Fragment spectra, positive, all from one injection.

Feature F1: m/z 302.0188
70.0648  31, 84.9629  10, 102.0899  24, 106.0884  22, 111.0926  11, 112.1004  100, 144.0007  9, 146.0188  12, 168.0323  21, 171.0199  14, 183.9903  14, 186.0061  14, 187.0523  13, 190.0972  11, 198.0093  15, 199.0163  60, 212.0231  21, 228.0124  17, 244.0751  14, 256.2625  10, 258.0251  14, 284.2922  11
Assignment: Fragments with one fitting formula: 70.0648 C4H8N+. Commonly read as 70.0648 (proline immonium), though other structures fit. Retention time: 47.5 min.

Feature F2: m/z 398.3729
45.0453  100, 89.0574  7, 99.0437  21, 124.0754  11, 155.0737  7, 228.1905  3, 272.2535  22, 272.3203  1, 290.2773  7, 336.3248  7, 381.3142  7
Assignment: Ranked ion formulas (unconfirmed): C23H48N3O2+, score 0.30. Retention time: 47.8 min.

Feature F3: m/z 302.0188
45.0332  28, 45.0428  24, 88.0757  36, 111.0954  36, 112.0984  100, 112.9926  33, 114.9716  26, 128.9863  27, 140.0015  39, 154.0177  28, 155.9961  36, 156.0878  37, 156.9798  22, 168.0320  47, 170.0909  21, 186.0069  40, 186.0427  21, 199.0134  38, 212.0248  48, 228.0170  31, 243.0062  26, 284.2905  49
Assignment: Fragments with one fitting formula: 88.0757 C4H10NO+, 45.0332 C2H5O+. Retention time: 48.1 min.

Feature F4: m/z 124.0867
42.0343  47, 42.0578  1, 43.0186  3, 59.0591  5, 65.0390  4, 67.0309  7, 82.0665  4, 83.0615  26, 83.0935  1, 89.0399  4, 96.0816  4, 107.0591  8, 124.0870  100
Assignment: The ion is C6H10N3+. This scan alone may not settle the call. Confidence 0.96. Retention time: 48.3 min.
Annotated peaks: 42.0343 C2H4N+ (loss of C4H6N2); 65.0390 C5H5+ (loss of CH5N3); 107.0591 C6H7N2+ (loss of NH3); 124.0870 precursor

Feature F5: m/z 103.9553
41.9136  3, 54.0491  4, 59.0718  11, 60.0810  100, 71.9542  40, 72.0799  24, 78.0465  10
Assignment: No annotation. Retention time: 49.0 min.

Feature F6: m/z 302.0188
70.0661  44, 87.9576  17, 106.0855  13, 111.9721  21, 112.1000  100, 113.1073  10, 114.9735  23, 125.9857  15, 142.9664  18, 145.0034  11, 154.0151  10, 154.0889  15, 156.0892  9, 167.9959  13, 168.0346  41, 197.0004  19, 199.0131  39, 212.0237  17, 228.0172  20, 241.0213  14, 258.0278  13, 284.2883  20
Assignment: Losses from the precursor: CO2 to 258.0278. Fragments with one fitting formula: 70.0661 C4H8N+. Commonly read as 70.0661 (proline immonium), though other structures fit. Retention time: 49.2 min.

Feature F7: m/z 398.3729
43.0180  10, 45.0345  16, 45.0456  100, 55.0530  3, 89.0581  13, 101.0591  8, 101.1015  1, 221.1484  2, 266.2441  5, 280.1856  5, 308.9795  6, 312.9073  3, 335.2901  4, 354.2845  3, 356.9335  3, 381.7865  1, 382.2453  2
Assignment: Fragments with one fitting formula: 45.0345 C2H5O+, 43.0180 C2H3O+. Ranked ion formulas (unconfirmed): C23H48N3O2+, score 0.44. Retention time: 49.3 min.

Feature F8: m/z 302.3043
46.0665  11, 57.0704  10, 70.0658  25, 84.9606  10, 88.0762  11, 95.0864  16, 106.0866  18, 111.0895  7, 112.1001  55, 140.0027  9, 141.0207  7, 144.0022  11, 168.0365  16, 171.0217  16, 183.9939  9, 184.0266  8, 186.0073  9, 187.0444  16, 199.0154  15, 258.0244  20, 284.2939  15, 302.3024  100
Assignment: Losses from the precursor: H2O to 284.2939. Fragments with one fitting formula: 106.0866 C4H12NO2+, 88.0762 C4H10NO+, 70.0658 C4H8N+, 57.0704 C4H9+. Commonly read as 70.0658 (proline immonium), though other structures fit. Retention time: 49.7 min.

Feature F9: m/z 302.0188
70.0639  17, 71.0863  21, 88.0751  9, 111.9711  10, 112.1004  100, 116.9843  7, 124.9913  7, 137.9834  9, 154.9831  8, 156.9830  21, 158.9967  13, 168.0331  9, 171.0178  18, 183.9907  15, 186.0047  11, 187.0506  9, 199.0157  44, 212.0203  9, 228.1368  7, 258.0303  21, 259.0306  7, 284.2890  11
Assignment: Losses from the precursor: CO2 to 258.0303. Fragments with one fitting formula: 88.0751 C4H10NO+, 71.0863 C5H11+. Retention time: 49.7 min.

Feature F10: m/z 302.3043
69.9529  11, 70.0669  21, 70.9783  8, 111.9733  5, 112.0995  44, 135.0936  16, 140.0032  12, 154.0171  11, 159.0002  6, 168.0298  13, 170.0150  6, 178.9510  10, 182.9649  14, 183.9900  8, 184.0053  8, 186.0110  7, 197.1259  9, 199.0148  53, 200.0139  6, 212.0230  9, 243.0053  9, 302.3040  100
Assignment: Best ion formula, uncertain: C18H40NO2+. Some main peaks are unassigned, so the spectrum may be mixed. Retention time: 50.8 min.

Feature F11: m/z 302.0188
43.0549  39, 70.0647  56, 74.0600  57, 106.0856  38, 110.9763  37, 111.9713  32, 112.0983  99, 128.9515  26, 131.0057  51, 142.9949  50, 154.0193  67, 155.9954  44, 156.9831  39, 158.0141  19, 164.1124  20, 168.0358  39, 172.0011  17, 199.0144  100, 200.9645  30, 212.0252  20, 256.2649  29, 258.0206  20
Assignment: Fragments with one fitting formula: 74.0600 C3H8NO+, 70.0647 C4H8N+, 43.0549 C3H7+. Commonly read as 70.0647 (proline immonium), though other structures fit. Retention time: 51.3 min.

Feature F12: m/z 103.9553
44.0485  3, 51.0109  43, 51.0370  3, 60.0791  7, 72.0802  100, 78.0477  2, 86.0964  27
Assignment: Not annotated. Retention time: 51.8 min.

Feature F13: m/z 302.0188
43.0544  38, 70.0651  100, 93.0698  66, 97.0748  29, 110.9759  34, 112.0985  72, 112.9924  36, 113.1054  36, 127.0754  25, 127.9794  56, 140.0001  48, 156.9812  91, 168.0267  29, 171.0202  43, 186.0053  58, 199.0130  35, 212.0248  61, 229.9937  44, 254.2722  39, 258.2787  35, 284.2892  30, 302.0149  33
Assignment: Fragments with one fitting formula: 93.0698 C7H9+, 70.0651 C4H8N+, 43.0544 C3H7+. Commonly read as 70.0651 (proline immonium), though other structures fit. Retention time: 52.5 min.

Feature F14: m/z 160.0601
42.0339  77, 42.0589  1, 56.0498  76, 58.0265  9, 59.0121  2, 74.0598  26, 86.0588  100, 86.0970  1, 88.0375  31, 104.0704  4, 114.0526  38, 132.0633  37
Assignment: Best ion formula, uncertain: C6H10NO4+. This scan alone may not settle the call. Retention time: 52.8 min.

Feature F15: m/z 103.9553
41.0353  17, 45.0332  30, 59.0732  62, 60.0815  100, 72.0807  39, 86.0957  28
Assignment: No annotation. Retention time: 53.1 min.

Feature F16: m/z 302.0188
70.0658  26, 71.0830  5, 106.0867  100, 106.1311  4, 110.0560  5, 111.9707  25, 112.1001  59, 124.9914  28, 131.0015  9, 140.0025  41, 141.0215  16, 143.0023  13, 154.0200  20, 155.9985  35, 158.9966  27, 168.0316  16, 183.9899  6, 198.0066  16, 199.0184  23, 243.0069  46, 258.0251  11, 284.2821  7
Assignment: Fragments with one fitting formula: 70.0658 C4H8N+. Commonly read as 70.0658 (proline immonium), though other structures fit. Retention time: 53.2 min.

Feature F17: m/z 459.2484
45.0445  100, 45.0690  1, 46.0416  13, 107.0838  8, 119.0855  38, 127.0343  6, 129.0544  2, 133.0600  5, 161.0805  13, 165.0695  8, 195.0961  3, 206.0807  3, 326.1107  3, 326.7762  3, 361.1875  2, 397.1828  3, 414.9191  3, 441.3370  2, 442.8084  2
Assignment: Fragments with one fitting formula: 119.0855 C9H11+. Ranked ion formulas (unconfirmed): C25H35N2O6+, score 0.30. Retention time: 53.5 min.

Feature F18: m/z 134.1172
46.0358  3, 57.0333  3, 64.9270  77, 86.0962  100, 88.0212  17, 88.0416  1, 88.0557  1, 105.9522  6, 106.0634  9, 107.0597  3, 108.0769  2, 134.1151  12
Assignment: Best ion formula, uncertain: C6H16NO2+. The call may need more than this one scan. Confidence 0.84. Retention time: 53.6 min.
Annotated peaks: 86.0962 C5H12N+ (loss of CH4O2)

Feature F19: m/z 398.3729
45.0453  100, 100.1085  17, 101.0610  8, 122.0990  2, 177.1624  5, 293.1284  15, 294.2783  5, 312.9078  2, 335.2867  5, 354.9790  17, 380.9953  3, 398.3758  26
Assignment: Ranked ion formulas (unconfirmed): C23H48N3O2+, score 0.21. Retention time: 53.6 min.

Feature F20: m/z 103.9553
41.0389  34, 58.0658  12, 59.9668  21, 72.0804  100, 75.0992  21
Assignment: Losses from the precursor: CO2 to 59.9668. Retention time: 53.9 min.

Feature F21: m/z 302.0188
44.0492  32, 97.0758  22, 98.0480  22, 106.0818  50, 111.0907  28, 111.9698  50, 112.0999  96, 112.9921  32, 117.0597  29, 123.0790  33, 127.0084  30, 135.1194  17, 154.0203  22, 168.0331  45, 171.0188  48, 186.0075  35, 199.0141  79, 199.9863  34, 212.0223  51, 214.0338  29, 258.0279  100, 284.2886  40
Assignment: Losses from the precursor: CO2 to 258.0279. Fragments with one fitting formula: 97.0758 C5H9N2+, 44.0492 C2H6N+. Retention time: 54.0 min.

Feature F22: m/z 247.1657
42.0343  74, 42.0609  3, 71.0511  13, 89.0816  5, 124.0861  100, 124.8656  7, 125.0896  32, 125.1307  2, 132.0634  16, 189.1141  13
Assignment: Best ion formula, uncertain: C12H19N6+. Another ion of the same compound would help confirm this. Confidence 0.75. Retention time: 54.0 min.
Annotated peaks: 42.0343 C2H4N+; 124.0861 C6H10N3+; 189.1141 C10H13N4+ (loss of C2H6N2)

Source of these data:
Sample origin: Homo sapiens
Mass spectrometer: 6545 Q-TOF LC/MS
Dose: 2 uL injection
Data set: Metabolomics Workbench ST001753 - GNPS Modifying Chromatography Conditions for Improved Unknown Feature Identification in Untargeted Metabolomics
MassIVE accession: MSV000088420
